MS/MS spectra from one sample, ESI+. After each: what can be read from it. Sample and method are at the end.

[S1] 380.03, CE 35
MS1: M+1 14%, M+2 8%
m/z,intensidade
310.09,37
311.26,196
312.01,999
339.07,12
Likely inorganic or metal-containing ion. A better scan would help confirm this. RT = 27.5 min

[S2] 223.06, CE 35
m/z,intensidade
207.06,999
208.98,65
Likely siloxane background ion. A better scan would help confirm this. RT = 27.5 min

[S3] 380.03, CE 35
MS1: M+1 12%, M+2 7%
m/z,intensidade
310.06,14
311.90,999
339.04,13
Likely inorganic or metal-containing ion. A better scan would help confirm this. RT = 27.5 min

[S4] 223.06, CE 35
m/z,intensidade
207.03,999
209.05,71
Likely siloxane background ion. A better scan would help confirm this. RT = 27.6 min

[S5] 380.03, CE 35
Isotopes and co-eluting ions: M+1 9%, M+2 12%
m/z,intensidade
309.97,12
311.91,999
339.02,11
Likely inorganic or metal-containing ion. A better scan would help confirm this. RT = 27.6 min

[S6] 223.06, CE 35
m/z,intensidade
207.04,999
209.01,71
Likely siloxane background ion. A better scan would help confirm this. RT = 27.7 min

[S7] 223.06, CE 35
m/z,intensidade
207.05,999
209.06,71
Likely siloxane background ion. A better scan would help confirm this. RT = 27.8 min

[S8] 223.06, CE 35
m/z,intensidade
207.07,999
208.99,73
Likely siloxane background ion. A better scan would help confirm this. RT = 27.9 min

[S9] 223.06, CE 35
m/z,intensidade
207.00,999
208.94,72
Likely siloxane background ion. A better scan would help confirm this. RT = 28.0 min

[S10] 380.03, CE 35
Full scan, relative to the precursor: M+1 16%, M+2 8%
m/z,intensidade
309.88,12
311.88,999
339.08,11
Likely inorganic or metal-containing ion. A better scan would help confirm this. RT = 28.4 min

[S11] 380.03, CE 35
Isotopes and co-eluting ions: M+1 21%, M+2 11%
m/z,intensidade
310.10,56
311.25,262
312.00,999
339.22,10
Likely inorganic or metal-containing ion. A better scan would help confirm this. RT = 28.5 min

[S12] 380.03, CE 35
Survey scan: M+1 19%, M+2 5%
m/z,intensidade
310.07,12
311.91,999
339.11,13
Likely inorganic or metal-containing ion. A better scan would help confirm this. RT = 28.6 min

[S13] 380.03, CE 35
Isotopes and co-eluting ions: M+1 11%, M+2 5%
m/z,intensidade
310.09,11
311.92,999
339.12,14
Likely inorganic or metal-containing ion. RT = 28.7 min

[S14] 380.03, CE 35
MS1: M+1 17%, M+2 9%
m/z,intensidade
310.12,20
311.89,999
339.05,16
Likely inorganic or metal-containing ion. A better scan would help confirm this. RT = 28.7 min

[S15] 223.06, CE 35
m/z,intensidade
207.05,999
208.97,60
Likely siloxane background ion. A better scan would help confirm this. RT = 28.7 min

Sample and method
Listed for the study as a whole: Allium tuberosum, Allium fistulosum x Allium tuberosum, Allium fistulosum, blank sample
Acquired on: LTQ-FT (Thermo Fisher Scientific)
Sample metadata: tissue: leaf; organism: Allium tuberosum; cultivar: Kinumidori
Data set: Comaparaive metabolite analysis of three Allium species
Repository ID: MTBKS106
